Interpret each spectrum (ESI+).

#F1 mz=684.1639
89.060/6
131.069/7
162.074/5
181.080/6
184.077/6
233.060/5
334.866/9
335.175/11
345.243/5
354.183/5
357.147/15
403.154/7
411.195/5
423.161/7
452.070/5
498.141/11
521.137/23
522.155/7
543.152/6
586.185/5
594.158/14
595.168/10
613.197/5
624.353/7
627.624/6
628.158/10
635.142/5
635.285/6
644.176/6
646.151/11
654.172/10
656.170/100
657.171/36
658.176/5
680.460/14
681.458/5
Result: Neutral losses: CO to 656.170. Fragments with one fitting formula: 89.060 C4H9O2+. Elutes at 322 s.

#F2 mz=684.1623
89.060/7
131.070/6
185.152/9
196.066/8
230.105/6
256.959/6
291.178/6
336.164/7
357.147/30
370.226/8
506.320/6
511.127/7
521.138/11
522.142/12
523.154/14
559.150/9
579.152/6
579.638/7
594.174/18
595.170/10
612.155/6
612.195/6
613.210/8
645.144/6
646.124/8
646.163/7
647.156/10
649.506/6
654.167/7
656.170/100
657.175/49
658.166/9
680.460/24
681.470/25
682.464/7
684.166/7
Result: Fragments with one fitting formula: 131.070 C6H11O3+, 89.060 C4H9O2+. Elutes at 323 s.

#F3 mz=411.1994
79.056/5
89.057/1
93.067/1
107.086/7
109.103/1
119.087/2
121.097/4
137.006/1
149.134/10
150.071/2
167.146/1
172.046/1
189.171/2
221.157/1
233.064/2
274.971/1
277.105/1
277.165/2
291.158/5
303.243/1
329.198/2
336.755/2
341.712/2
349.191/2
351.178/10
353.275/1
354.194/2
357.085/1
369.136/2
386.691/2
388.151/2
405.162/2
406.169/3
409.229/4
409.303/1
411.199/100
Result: Ion formula probably C19H32NaO8+. Elutes at 324 s.

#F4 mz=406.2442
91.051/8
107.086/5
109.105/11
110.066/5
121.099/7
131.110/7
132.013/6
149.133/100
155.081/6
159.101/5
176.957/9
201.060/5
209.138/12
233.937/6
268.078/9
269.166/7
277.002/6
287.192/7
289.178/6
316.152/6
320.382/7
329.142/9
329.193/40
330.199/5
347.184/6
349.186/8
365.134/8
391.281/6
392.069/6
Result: Ion formula probably C19H36NO8+. Elutes at 324 s.
Chance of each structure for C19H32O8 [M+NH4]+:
  CC1=CC(=O)CC(C)(C)C1C(O)CC(C)OC1OC(CO)C(O)C(O)C1O, p=0.10
  Rehmaionoside C, CC(=O)C=CC1(O)C(C)(C)CCCC1(C)OC1OC(CO)C(O)C(O)C1O, p=0.06
  other, p=0.84
Peak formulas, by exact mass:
  349.186 C16H29O8+ (loss of C3H7N)
  329.193 C17H29O6+ (loss of C2H7NO2)
  289.178 C18H25O3+
  209.138 C9H21O5+
  201.060 C5H13O8+
  159.101 C8H15O3+
  149.133 C11H17+
  107.086 C8H11+

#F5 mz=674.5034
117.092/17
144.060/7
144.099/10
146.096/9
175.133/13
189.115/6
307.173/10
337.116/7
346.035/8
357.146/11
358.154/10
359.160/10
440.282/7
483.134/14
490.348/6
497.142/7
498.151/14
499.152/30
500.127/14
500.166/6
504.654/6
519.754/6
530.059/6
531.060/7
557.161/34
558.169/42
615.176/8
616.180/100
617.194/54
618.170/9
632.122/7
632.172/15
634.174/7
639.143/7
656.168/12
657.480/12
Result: Ion formula probably C33H72NO12+. A better scan would help confirm this. Much of the strong signal is not assigned to this ion. Elutes at 325 s.

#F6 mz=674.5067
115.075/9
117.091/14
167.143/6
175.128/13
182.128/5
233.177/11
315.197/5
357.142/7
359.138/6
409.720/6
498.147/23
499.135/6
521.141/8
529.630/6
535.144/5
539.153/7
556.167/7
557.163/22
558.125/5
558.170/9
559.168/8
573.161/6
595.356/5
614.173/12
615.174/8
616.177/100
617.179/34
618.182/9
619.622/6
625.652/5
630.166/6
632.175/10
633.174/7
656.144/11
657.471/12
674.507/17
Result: Ion formula probably C33H72NO12+. A better scan would help confirm this. Much of the strong signal is not assigned to this ion. Elutes at 326 s.

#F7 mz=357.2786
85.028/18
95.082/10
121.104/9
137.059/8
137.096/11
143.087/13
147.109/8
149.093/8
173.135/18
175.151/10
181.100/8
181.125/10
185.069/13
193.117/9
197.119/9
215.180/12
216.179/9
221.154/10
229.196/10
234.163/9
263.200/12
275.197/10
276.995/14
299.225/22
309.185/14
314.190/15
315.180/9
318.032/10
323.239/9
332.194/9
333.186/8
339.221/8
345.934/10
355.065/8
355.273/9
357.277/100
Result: Composition C24H37O2+; not identified further. A better scan would help confirm this. Elutes at 330 s.

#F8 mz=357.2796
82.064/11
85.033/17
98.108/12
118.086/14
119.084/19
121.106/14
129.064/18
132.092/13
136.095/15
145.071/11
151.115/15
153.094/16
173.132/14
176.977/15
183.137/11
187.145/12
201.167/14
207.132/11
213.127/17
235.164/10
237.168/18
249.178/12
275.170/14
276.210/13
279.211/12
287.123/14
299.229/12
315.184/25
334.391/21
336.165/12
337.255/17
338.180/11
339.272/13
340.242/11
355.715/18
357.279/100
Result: Composition C24H37O2+; not identified further. A better scan would help confirm this. Elutes at 332 s.

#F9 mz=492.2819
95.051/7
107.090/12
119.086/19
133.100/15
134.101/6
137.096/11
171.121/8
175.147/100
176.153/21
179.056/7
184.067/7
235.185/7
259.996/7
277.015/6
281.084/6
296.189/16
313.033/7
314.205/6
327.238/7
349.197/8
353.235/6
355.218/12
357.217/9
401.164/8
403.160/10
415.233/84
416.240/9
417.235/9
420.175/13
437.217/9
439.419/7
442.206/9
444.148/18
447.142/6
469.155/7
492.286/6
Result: Likely formula C23H38O10 ([M+NH4]+, ion C23H42NO10+). A better scan would help confirm this. Elutes at 334 s.
Peak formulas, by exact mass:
  415.233 C21H35O8+ (loss of C2H7NO2)
  175.147 C13H19+
  137.096 C9H13O+
  119.086 C9H11+

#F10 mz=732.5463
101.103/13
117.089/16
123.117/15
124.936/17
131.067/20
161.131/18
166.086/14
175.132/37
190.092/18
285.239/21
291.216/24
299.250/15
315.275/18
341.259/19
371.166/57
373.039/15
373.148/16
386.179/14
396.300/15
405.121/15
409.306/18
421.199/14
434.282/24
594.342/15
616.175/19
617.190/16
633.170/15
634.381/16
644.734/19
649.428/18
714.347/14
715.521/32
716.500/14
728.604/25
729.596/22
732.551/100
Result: Fragments with one fitting formula: 161.131 C12H17+, 123.117 C9H15+. Elutes at 339 s.

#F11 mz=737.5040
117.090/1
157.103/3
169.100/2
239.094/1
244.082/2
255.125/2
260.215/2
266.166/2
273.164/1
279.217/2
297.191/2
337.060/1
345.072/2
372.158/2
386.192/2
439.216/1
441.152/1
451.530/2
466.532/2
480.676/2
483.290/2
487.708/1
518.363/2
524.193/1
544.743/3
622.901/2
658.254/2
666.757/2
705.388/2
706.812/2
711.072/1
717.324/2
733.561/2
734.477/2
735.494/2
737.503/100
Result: Ion formula probably C36H74NaO13+. Another ion of the same compound would help confirm this. Elutes at 341 s.

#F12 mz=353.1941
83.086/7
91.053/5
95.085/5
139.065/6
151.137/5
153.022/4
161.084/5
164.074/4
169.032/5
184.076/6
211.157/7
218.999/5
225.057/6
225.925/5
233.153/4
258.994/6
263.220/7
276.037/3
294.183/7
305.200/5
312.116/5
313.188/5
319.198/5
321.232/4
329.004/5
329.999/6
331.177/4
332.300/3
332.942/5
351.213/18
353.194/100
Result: Fragments with one fitting formula: 95.085 C7H11+, 91.053 C7H7+, 83.086 C6H11+. Possible markers: 91.053 (benzyl or tropylium). Elutes at 341 s.

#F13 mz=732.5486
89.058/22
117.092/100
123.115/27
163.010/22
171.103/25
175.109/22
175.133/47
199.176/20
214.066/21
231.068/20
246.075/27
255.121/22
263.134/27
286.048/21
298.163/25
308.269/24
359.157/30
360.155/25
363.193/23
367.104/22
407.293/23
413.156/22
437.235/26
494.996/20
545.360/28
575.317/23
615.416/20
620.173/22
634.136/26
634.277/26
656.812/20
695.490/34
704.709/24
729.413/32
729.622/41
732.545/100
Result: Ion formula probably C36H78NO13+. A better scan would help confirm this. Elutes at 342 s.

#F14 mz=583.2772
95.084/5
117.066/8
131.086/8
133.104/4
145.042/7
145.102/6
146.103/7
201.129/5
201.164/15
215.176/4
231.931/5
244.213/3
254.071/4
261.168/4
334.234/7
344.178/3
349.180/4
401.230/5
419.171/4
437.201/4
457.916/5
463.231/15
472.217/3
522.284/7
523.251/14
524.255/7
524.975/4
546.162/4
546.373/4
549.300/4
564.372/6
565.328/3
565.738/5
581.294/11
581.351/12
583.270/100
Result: Ion formula probably C29H43O12+. A better scan would help confirm this. Elutes at 342 s.

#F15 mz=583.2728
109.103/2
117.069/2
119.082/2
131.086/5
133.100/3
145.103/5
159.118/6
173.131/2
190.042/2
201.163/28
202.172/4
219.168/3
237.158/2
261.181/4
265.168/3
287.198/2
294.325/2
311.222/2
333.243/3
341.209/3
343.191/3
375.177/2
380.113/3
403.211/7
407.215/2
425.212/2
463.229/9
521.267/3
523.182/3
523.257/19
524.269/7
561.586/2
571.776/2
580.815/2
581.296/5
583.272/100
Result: Ion formula probably C27H44NaO12+. A better scan would help confirm this. Elutes at 342 s.

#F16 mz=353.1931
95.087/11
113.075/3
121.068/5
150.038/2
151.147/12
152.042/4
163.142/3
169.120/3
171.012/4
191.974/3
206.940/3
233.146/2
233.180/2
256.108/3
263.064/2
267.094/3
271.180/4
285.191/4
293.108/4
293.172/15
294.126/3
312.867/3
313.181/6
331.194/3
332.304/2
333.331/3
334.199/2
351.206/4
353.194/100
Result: Ion formula probably C17H30NaO6+. Elutes at 342 s.

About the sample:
Organism: Homo sapiens
Instrument: maXis impact HD
Sample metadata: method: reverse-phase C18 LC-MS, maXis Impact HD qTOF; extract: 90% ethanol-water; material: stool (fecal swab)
Title: American Gut Phase 1 - Metabolomics
